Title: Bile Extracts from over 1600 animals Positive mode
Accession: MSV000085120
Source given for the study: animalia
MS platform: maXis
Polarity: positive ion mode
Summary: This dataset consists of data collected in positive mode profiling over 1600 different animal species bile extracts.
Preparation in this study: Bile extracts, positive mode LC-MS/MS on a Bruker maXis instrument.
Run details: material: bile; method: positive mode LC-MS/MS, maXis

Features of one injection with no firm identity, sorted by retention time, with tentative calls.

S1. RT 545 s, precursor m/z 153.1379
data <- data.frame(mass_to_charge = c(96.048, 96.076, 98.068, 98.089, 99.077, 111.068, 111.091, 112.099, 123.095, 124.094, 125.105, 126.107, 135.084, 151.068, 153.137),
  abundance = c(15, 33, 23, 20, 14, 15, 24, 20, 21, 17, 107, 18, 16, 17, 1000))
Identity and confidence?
Ion formula C9H17N2+; adduct and structure open.

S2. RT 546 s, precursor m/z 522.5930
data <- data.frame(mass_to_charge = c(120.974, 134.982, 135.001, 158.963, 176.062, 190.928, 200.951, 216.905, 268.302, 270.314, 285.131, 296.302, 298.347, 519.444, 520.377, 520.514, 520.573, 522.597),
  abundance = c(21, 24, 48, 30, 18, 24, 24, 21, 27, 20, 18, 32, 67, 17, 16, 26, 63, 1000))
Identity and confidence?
Best ion formula, uncertain: C36H76N+. A better scan would help confirm this.

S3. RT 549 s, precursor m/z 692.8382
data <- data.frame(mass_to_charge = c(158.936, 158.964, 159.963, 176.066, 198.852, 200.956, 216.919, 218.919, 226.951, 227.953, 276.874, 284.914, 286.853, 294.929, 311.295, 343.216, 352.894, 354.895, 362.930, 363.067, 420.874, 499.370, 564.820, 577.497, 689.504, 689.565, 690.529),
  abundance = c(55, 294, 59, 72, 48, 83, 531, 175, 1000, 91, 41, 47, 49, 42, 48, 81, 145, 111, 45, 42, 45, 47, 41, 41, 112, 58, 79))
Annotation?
Likely inorganic or metal-containing ion. (p = 0.80)

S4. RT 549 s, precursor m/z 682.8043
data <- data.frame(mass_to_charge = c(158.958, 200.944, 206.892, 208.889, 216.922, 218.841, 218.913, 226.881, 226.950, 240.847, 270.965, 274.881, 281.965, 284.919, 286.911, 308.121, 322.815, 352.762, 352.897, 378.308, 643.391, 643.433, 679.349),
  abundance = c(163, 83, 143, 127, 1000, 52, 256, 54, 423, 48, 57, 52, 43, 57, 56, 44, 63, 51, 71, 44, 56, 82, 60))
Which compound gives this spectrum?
Likely inorganic or metal-containing ion. (p = 0.80)

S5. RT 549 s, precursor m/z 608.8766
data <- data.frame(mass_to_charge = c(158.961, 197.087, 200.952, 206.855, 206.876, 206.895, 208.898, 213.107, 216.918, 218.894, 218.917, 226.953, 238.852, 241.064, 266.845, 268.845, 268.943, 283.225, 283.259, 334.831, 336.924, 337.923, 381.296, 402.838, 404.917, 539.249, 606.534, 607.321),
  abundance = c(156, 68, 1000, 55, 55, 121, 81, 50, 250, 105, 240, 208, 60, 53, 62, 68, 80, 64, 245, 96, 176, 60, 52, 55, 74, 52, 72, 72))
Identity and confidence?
Likely inorganic or metal-containing ion. A better scan would help confirm this. (p = 0.78)

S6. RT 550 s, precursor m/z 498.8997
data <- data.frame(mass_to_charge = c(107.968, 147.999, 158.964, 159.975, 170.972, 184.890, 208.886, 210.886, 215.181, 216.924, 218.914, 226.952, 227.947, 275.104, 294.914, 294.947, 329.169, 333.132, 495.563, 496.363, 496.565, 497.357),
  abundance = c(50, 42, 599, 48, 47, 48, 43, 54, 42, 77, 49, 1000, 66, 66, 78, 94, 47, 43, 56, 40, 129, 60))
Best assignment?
Likely inorganic or metal-containing ion. A better scan would help confirm this. (p = 0.78)

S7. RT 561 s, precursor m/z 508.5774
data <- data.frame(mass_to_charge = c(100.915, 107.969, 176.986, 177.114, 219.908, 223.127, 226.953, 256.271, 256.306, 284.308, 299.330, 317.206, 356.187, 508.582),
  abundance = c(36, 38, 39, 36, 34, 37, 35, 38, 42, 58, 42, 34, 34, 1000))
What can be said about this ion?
Best ion formula, uncertain: C35H74N+. A better scan would help confirm this.

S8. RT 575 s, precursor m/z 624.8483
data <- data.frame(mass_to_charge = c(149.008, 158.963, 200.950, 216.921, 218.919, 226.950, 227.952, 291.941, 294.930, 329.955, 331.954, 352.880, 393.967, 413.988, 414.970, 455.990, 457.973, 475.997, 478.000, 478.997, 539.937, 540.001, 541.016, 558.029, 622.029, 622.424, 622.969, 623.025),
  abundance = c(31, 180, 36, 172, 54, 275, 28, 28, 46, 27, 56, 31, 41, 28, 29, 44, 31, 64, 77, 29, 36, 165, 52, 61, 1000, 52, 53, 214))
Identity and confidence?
Likely inorganic or metal-containing ion. A better scan would help confirm this. (p = 0.76)

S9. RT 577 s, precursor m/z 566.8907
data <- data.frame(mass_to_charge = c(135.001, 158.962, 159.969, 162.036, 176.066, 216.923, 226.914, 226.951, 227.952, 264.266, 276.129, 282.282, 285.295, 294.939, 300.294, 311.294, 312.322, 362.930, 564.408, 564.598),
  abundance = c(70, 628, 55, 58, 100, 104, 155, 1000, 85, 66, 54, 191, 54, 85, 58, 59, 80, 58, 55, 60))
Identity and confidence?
Likely salt cluster ion: C8H8O16Na9+. (p = 0.57)

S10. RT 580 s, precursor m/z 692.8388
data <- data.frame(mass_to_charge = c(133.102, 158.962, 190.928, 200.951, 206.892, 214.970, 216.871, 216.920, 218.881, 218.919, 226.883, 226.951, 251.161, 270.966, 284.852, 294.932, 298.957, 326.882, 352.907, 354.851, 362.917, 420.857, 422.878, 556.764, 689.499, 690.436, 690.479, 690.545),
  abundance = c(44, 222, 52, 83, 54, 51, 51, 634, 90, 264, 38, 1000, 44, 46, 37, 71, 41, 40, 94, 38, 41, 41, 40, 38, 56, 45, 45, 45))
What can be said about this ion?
Likely inorganic or metal-containing ion. (p = 0.80)

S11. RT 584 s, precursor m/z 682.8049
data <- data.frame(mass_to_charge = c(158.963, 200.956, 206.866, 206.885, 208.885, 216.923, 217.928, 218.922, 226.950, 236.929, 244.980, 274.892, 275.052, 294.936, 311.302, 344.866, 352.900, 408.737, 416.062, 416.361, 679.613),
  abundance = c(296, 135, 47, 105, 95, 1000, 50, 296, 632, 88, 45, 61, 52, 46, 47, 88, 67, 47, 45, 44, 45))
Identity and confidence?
Likely inorganic or metal-containing ion. (p = 0.80)

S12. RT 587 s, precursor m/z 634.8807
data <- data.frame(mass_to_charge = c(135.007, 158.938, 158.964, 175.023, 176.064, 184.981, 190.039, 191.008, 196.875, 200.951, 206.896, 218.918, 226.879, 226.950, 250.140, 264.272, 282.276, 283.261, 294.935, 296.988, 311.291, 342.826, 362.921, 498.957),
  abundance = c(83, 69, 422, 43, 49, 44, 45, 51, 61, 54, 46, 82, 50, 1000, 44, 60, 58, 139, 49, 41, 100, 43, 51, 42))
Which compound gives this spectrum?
Likely inorganic or metal-containing ion. (p = 0.80)

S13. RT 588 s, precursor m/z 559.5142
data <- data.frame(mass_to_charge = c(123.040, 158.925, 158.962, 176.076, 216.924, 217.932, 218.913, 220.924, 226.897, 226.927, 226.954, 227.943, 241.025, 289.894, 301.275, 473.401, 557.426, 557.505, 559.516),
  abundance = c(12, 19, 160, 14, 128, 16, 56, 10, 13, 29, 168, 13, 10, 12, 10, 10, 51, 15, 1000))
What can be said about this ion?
Likely inorganic or metal-containing ion. (p = 0.80)

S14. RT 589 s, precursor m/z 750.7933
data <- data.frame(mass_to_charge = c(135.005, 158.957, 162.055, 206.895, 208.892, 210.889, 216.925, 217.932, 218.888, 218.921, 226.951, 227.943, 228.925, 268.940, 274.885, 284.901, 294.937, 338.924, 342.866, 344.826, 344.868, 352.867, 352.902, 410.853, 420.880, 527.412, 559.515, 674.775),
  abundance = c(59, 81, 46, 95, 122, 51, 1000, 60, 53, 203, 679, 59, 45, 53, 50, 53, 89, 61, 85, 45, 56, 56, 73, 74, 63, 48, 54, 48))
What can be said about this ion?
Likely salt cluster ion: C9H9O18Cl2Na12+. (p = 0.58)

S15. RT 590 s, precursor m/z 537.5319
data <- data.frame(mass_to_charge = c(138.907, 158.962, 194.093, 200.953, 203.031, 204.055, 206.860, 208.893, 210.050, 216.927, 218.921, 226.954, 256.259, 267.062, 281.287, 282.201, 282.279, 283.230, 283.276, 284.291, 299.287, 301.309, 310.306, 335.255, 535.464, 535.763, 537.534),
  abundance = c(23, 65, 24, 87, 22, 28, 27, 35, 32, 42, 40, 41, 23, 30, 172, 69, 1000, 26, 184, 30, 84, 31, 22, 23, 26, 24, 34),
  label = c(NA, NA, NA, NA, NA, NA, NA, NA, NA, NA, NA, NA, NA, NA, NA, NA, "C18H36NO+", NA, "C17H35N2O+", NA, NA, NA, NA, NA, NA, NA, "C34H69N2O2+ (precursor)"))
Identity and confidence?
Tentatively N-[2-(hexadecanoylamino)ethyl]hexadecanamide, CCCCCCCCCCCCCCCC(=O)NCCNC(=O)CCCCCCCCCCCCCCC or a related isomer (C34H68N2O2, [M+H]+). Likely class: Fatty Acyls. A better scan would help confirm this. (p = 0.61).
Ranked candidates for C34H68N2O2 [M+H]+: N-[2-(hexadecanoylamino)ethyl]hexadecanamide, CCCCCCCCCCCCCCCC(=O)NCCNC(=O)CCCCCCCCCCCCCCC 61%; 2-hexyl-N-[2-(2-hexyldecanoylamino)ethyl]decanamide, CCCCCCCCC(CCCCCC)C(=O)NCCNC(=O)C(CCCCCC)CCCCCCCC 3%; none of these 36%

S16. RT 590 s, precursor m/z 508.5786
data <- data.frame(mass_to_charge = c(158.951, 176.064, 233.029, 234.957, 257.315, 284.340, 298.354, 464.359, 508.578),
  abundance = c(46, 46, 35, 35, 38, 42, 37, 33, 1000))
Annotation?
Best ion formula, uncertain: C35H74N+. A better scan would help confirm this.

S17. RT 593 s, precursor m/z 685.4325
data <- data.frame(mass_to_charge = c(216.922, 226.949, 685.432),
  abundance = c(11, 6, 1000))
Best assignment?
Ion formula C42H63NaO4P+; adduct and structure open. This ion alone may not settle the call.

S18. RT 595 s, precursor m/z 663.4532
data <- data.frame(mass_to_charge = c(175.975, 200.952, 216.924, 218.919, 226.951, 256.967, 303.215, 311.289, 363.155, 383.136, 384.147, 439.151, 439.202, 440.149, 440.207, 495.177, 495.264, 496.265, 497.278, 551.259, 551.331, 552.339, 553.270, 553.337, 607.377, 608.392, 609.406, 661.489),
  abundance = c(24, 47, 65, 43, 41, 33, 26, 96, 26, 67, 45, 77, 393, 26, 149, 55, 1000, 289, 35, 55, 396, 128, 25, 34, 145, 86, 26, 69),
  label = c(NA, NA, NA, NA, NA, NA, NA, NA, NA, NA, NA, NA, "C26H32O4P+", NA, NA, NA, "C30H40O4P+", NA, NA, NA, "C34H48O4P+", NA, NA, NA, NA, NA, NA, NA))
What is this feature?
[M+H]+ of C42H63O4P, probably Tris(2,4-di-tert-butylphenyl)phosphate, CC(C)(C)c1ccc(OP(=O)(Oc2ccc(C(C)(C)C)cc2C(C)(C)C)Oc2ccc(C(C)(C)C)cc2C(C)(C)C)c(C(C)(C)C)c1. Likely class: Organic phosphoric acids and derivatives. (p = 0.79).
Ranked candidates for C42H63O4P [M+H]+: Tris(2,4-di-tert-butylphenyl)phosphate, CC(C)(C)c1ccc(OP(=O)(Oc2ccc(C(C)(C)C)cc2C(C)(C)C)Oc2ccc(C(C)(C)C)cc2C(C)(C)C)c(C(C)(C)C)c1 79%; none of these 21%

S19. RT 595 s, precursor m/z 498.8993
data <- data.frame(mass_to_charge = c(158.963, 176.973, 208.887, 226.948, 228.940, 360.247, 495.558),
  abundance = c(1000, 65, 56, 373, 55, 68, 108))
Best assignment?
Likely inorganic or metal-containing ion. (p = 0.80)
